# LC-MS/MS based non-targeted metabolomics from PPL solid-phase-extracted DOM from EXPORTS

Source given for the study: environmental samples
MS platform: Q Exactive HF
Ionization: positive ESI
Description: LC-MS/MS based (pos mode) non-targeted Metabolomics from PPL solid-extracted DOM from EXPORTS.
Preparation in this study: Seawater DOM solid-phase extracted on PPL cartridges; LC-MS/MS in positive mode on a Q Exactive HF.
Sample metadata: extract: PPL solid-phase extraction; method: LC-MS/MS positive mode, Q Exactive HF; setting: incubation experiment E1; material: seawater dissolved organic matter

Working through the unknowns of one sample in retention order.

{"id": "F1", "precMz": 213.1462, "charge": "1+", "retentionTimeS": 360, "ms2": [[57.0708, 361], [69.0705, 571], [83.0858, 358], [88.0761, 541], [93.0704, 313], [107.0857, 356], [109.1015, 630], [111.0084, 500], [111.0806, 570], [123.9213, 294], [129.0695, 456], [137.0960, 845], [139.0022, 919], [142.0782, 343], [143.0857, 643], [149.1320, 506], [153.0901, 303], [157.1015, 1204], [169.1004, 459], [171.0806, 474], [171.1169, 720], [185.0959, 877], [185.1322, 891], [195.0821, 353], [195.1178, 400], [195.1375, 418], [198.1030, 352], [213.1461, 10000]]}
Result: Ion formula C10H22NaO3+; adduct and structure open. This ion alone may not settle the call.

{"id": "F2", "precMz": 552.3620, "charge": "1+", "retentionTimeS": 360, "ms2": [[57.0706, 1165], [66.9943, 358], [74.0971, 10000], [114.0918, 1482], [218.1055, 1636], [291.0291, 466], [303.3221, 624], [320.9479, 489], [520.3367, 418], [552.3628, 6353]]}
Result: Small ions: 114.0918 C6H12NO+, 74.0971 C4H12N+, 57.0706 C4H9+.

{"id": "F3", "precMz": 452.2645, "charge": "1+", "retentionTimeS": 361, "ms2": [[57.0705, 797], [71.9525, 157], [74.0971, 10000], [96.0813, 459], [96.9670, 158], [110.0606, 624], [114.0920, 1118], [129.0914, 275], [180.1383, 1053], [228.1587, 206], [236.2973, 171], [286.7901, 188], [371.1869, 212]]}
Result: Candidate ion formulas, none certain: C24H38NO7+ 0.86. If C24H38NO7+: fragments: 180.1383 C11H18NO+, 57.0705 C4H9+.

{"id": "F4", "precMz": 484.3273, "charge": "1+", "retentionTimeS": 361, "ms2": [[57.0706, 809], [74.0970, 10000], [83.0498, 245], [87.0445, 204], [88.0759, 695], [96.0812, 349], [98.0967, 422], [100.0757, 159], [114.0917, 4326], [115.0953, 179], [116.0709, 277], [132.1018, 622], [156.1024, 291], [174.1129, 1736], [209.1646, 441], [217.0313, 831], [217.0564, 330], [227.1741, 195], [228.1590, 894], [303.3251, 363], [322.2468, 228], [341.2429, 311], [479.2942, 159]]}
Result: Ion C26H46NO7+, likely [M+H]+ of C26H45NO7; structure open. A better scan would help confirm this.
Peak assignments: 57.0706 C4H9+ | 74.0970 C4H12N+ | 88.0759 C4H10NO+ | 98.0967 C6H12N+ | 114.0917 C6H12NO+ | 132.1018 C6H14NO2+ | 174.1129 C8H16NO3+

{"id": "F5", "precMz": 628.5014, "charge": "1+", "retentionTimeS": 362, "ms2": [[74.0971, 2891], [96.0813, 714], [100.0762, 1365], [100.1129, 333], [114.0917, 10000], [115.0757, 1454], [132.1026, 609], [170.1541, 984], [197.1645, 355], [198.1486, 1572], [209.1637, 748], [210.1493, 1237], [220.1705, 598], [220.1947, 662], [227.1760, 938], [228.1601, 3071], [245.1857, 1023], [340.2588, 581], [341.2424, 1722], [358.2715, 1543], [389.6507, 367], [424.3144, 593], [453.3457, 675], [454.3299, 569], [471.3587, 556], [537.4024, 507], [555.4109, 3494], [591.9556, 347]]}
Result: Small ions: 170.1541 C10H20NO+, 132.1026 C6H14NO2+, 115.0757 C6H11O2+, 114.0917 C6H12NO+, 100.0762 C5H10NO+, 96.0813 C6H10N+, 74.0971 C4H12N+.

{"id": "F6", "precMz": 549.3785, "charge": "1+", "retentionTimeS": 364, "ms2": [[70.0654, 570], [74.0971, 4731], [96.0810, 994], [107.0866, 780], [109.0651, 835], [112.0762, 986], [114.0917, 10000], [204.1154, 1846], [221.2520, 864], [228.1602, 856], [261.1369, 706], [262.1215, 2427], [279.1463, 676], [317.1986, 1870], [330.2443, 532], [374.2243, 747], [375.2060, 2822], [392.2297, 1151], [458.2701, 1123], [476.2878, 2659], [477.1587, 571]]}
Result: Small ions: 114.0917 C6H12NO+, 112.0762 C6H10NO+, 109.0651 C7H9O+, 96.0810 C6H10N+, 74.0971 C4H12N+, 70.0654 C4H8N+.

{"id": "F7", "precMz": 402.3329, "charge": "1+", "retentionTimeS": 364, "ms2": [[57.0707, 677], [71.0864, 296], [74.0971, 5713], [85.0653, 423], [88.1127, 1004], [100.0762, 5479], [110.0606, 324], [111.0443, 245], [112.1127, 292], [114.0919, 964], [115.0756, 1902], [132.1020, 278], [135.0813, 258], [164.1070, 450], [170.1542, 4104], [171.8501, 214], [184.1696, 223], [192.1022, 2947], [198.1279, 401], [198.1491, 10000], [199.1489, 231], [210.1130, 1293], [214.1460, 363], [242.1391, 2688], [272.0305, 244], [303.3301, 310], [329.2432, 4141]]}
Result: Small ions: 170.1542 C10H20NO+, 115.0756 C6H11O2+, 114.0919 C6H12NO+, 100.0762 C5H10NO+, 88.1127 C5H14N+, 74.0971 C4H12N+.

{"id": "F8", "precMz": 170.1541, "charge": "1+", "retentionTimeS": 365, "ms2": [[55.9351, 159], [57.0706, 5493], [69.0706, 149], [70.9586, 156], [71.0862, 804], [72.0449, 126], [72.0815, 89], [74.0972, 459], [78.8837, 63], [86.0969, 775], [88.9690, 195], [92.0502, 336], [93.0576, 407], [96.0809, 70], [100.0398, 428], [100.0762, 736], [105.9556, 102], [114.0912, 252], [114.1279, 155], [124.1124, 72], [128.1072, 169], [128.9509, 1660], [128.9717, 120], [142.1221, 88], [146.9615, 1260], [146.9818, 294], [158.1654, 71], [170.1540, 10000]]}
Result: Ion C10H20NO+, likely [M+H]+ of C10H19NO; structure open.
Peak assignments: 57.0706 C4H9+ | 71.0862 C5H11+ | 74.0972 C4H12N+ | 86.0969 C5H12N+ | 100.0762 C5H10NO+ | 114.0912 C6H12NO+ | 170.1540 C10H20NO+ precursor

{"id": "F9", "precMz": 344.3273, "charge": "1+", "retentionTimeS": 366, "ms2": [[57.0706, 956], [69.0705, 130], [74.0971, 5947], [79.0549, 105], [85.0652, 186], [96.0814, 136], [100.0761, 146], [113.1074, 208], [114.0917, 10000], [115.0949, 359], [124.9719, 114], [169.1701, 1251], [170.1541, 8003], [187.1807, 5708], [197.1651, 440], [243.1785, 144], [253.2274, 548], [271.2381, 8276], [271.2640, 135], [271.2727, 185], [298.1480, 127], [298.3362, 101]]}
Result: Candidate ion formulas, none certain: C19H42N3O2+ 0.56. The first would be C19H41N3O2 as [M+H]+. If C19H42N3O2+: fragment formulas: 271.2381 C15H31N2O2+, 187.1807 C10H23N2O+, 170.1541 C10H20NO+, 169.1701 C10H21N2+, 114.0917 C6H12NO+, 74.0971 C4H12N+, 57.0706 C4H9+.

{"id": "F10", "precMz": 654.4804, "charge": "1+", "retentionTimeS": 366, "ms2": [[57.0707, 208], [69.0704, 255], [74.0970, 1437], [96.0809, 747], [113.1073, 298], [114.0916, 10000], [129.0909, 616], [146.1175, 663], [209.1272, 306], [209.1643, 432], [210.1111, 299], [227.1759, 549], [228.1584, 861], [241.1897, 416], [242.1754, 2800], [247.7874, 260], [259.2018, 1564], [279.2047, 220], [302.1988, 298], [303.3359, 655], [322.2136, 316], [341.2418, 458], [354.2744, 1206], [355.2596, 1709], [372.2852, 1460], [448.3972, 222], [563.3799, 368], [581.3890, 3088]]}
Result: Small ions: 146.1175 C7H16NO2+, 129.0909 C7H13O2+, 114.0916 C6H12NO+, 96.0809 C6H10N+, 74.0970 C4H12N+.

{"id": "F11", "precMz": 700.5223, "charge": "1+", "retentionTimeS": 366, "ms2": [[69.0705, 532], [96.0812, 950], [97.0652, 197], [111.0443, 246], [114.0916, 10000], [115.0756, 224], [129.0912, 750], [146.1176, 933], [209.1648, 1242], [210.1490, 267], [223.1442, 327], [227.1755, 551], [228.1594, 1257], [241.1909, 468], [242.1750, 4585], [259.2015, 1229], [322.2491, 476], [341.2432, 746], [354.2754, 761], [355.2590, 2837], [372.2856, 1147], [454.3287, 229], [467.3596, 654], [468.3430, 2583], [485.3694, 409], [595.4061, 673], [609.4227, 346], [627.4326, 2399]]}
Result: Tentative composition C36H70N5O8+.
Peak assignments: 69.0705 C5H9+ | 96.0812 C6H10N+ | 114.0916 C6H12NO+ | 129.0912 C7H13O2+ | 146.1176 C7H16NO2+ | 209.1648 C12H21N2O+ | 227.1755 C12H23N2O2+ | 228.1594 C12H22NO3+ | 241.1909 C13H25N2O2+ | 242.1750 C13H24NO3+ | 259.2015 C13H27N2O3+ | 322.2491 C18H32N3O2+ | 354.2754 C19H36N3O3+ | 372.2856 C19H38N3O4+ | 627.4326 C32H59N4O8+

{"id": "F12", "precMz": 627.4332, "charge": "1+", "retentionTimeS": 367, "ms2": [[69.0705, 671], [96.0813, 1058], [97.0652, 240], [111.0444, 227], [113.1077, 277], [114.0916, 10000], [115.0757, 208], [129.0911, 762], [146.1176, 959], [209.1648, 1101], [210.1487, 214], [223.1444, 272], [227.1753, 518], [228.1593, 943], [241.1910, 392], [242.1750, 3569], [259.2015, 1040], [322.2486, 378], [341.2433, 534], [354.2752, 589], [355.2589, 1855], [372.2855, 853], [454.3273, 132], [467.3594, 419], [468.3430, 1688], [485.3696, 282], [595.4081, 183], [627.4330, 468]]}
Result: [M+H]+ of C32H58N4O8; best candidate, uncertain: COC(=O)CCCCCNC(=O)CCCCCNC(=O)CCCCCNC(=O)CCCCCNC(=O)CCCCC(=O)OC. Class: Fatty Acyls.
Ranked candidates for C32H58N4O8 [M+H]+: COC(=O)CCCCCNC(=O)CCCCCNC(=O)CCCCCNC(=O)CCCCCNC(=O)CCCCC(=O)OC (0.56) | something else (0.44)
Peak assignments: 69.0705 C5H9+ | 96.0813 C6H10N+ | 114.0916 C6H12NO+ | 129.0911 C7H13O2+ | 146.1176 C7H16NO2+ | 209.1648 C12H21N2O+ | 227.1753 C12H23N2O2+ | 228.1593 C12H22NO3+ | 242.1750 C13H24NO3+ | 259.2015 C13H27N2O3+ | 354.2752 C19H36N3O3+ | 468.3430 C25H46N3O5+ | 627.4330 C32H59N4O8+ precursor

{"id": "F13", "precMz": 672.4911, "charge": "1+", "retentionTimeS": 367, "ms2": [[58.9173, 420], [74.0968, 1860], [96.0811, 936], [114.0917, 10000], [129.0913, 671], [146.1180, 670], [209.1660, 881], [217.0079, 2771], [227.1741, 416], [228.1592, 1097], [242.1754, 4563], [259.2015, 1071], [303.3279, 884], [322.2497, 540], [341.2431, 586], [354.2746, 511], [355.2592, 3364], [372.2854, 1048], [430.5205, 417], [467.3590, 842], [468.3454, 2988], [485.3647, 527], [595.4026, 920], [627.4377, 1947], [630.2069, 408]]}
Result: Small ions: 146.1180 C7H16NO2+, 129.0913 C7H13O2+, 114.0917 C6H12NO+, 96.0811 C6H10N+, 74.0968 C4H12N+.

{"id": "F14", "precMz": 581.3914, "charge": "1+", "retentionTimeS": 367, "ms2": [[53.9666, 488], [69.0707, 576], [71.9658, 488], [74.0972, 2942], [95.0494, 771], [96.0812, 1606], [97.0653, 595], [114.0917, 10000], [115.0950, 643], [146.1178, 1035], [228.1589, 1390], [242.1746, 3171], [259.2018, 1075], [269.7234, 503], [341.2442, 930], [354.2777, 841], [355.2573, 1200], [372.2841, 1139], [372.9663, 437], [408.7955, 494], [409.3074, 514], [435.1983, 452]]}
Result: Ion C30H53N4O7+, likely [M+H]+ of C30H52N4O7; structure open.
Ranked candidates for C30H52N4O7 [M+H]+: COC(=O)CCCCCNC(=O)CCCCCNC(=O)CCCCCNC(=O)CCCCCN1C(=O)CC(C)C1=O (in silico) (0.14) | something else (0.86)
Peak assignments: 69.0707 C5H9+ | 74.0972 C4H12N+ | 95.0494 C6H7O+ | 96.0812 C6H10N+ | 97.0653 C6H9O+ | 114.0917 C6H12NO+ | 146.1178 C7H16NO2+ | 259.2018 C13H27N2O3+ | 341.2442 C18H33N2O4+ | 355.2573 C14H35N4O6+ | 409.3074 C23H41N2O4+

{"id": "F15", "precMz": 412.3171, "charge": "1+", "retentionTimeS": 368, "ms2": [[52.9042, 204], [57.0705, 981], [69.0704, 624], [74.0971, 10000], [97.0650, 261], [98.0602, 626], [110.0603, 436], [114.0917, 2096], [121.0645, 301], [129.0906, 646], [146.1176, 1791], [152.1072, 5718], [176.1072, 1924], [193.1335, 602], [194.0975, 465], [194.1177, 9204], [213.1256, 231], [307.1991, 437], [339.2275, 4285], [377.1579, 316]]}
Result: Small ions: 152.1072 C9H14NO+, 146.1176 C7H16NO2+, 114.0917 C6H12NO+, 98.0602 C5H8NO+, 74.0971 C4H12N+, 69.0704 C5H9+, 57.0705 C4H9+. Candidate ion formulas, none certain: C22H42N3O4+ 0.44.

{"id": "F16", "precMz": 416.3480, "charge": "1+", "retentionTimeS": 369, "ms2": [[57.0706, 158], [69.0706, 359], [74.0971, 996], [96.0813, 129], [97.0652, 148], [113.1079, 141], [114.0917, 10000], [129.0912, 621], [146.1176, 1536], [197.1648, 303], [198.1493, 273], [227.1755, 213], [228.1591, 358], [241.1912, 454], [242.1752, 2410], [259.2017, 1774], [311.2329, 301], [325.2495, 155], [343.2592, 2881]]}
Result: Candidate ion formulas, none certain: C22H46N3O4+ 0.76. The first would be C22H45N3O4 as [M+H]+. If C22H46N3O4+: main product ions: 343.2592 C18H35N2O4+, 259.2017 C13H27N2O3+, 242.1752 C13H24NO3+, 241.1912 C13H25N2O2+, 146.1176 C7H16NO2+, 129.0912 C7H13O2+, 114.0917 C6H12NO+, 74.0971 C4H12N+.

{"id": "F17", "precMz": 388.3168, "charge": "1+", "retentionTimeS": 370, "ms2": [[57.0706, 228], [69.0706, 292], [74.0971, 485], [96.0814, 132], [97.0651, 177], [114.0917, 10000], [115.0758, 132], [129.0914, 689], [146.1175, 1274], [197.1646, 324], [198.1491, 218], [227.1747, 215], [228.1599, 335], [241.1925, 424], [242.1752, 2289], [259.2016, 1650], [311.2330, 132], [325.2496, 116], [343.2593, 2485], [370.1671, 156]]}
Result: Losses from the precursor: C2H7N to 343.2593. Small ions: 146.1175 C7H16NO2+, 129.0914 C7H13O2+, 114.0917 C6H12NO+. Candidate ion formulas, none certain: C20H42N3O4+ 0.12.

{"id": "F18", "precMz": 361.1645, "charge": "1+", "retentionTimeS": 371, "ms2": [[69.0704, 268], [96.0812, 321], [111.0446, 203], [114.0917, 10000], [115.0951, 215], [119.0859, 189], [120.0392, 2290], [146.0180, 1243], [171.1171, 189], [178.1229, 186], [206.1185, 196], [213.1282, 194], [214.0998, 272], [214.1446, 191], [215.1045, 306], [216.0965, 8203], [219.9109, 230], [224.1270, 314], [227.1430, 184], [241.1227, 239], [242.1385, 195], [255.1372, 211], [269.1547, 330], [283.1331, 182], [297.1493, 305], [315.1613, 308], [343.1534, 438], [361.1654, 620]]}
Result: Ion formula C20H25O6+; adduct and structure open. A better scan would help confirm this. Some main peaks are unassigned, so the spectrum may be mixed.

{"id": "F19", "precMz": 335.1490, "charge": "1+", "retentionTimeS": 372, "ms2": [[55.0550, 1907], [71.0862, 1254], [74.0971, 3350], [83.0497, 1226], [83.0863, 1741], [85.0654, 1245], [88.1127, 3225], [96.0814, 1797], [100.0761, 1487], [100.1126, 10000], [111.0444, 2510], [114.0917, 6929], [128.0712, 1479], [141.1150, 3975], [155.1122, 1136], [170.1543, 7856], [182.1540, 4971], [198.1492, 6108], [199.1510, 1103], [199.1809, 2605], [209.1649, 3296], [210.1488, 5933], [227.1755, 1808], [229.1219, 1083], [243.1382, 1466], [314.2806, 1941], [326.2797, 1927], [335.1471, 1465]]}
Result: Ion formula C18H23O6+; adduct and structure open. A better scan would help confirm this. Some main peaks are unassigned, so the spectrum may be mixed.
